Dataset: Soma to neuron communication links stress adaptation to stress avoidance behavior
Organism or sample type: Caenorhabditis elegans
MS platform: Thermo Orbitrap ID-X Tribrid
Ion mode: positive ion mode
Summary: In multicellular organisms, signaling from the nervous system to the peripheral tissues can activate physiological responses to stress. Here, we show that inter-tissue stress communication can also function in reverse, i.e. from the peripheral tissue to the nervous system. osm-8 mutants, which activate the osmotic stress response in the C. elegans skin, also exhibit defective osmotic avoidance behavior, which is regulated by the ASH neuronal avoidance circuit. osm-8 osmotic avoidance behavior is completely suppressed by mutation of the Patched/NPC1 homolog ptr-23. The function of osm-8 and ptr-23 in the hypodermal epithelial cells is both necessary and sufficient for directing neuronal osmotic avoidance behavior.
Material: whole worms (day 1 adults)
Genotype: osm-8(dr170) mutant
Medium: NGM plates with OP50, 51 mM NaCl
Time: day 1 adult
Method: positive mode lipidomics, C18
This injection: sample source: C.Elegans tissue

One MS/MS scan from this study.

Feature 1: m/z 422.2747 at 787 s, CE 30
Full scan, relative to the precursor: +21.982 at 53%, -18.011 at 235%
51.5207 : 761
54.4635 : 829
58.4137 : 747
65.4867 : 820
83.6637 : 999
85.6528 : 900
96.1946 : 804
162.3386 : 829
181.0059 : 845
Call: Tentative composition C20H40NO8+. This ion alone may not settle the call. Much of the strong signal is not assigned to this ion.
